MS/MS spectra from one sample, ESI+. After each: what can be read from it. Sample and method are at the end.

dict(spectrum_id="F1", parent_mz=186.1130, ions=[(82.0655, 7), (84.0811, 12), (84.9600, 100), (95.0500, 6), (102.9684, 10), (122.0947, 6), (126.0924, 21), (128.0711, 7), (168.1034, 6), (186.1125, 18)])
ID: Best ion formula, uncertain: C9H16NO3+. Some main peaks are unassigned, so the spectrum may be mixed. Observed at 0.3 min.

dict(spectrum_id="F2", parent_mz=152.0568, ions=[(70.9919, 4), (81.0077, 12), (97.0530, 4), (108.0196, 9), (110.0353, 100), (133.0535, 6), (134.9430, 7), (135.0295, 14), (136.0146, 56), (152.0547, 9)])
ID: Composition C5H6N5O+; not identified further. Likely class: Imidazopyrimidines. This scan alone may not settle the call. (p = 0.98). Observed at 0.4 min.
Annotated peaks: 135.0295 = C5H3N4O+ (loss of NH3); 110.0353 = C4H4N3O+ (loss of CH2N2); 108.0196 = C4H2N3O+ (loss of CH4N2); 81.0077 = C3HN2O+ (loss of C2H5N3)

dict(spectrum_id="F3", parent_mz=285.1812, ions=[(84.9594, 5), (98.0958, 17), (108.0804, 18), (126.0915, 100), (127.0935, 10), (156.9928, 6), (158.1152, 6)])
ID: Best ion formula, uncertain: C14H25N2O4+. This ion alone may not settle the call. (p = 0.57). Observed at 3.5 min.
Annotated peaks: 126.0915 = C7H12NO+; 108.0804 = C7H10N+; 98.0958 = C6H12N+

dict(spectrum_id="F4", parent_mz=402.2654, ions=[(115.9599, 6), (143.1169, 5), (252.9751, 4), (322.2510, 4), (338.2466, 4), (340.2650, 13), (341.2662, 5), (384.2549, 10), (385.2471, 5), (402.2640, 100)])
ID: Best ion formula, uncertain: C24H36NO4+. This scan alone may not settle the call. (p = 0.66). Observed at 3.6 min.
Annotated peaks: 402.2640 = C24H36NO4+ precursor; 384.2549 = C24H34NO3+ (loss of H2O); 340.2650 = C23H34NO+ (loss of CH2O3); 338.2466 = C20H34O4+•; 322.2510 = C20H34O3+•
Candidates for C24H35NO4 [M+H]+, with the chance of each: Aspochalasin D, CC1=CC2C=C(C)C(C)C3C(CC(C)C)N=C(O)C23C(=O)C=CC(O)C(O)CC1, p=14%; CC(=CC1C=C(C)C(C)C2C(CC(C)C)NC(=O)C12C(=O)CCC=O)CCC=O, p=3%; something else, p=83%

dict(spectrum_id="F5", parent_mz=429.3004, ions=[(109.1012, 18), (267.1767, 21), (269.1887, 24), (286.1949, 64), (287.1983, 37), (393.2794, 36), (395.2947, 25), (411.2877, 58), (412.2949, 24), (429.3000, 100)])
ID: Composition C27H41O4+; not identified further. This ion alone may not settle the call. Observed at 5.6 min.

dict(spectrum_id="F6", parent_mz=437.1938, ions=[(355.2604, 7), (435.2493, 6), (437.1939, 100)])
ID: Best ion formula, uncertain: C24H30NaO6+. This ion alone may not settle the call. Observed at 5.9 min.

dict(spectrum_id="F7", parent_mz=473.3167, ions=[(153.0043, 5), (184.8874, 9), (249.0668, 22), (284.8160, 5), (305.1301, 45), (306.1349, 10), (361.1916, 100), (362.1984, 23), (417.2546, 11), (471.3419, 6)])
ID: Precursor loses C4H8 to 417.2546. Ranked ion formulas (unconfirmed): C31H41N2O2+ (score 0.71, explains 63%). Top candidate: [M+H]+ of C31H40N2O2. Assuming C31H41N2O2+: main product ions: 417.2546 C27H33N2O2+, 361.1916 C23H25N2O2+, 305.1301 C19H17N2O2+, 249.0668 C15H9N2O2+. Observed at 9.3 min.

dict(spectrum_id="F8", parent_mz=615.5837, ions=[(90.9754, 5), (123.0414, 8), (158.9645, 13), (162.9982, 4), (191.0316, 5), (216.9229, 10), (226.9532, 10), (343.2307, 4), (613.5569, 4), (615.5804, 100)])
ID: Likely inorganic or metal-containing ion. This scan alone may not settle the call. (p = 0.74). Observed at 11.8 min.

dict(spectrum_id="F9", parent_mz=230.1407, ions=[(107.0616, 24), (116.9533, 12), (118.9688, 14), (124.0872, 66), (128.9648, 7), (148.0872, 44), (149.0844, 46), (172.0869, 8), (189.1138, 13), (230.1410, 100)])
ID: Best ion formula, uncertain: C12H16N5+. This scan alone may not settle the call. (p = 0.88). Observed at 12.2 min.
Annotated peaks: 230.1410 = C12H16N5+ precursor; 189.1138 = C10H13N4+ (loss of C2H3N); 172.0869 = C10H10N3+ (loss of C2H6N2); 148.0872 = C8H10N3+ (loss of C4H6N2); 124.0872 = C6H10N3+

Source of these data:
Species: Acinonyx jubatus
MS platform: maXis
Run details: time: Day 2; health: healthy; treatment: diet change to new meat diet; material: feces; method: C18 positive ESI maXis
Study: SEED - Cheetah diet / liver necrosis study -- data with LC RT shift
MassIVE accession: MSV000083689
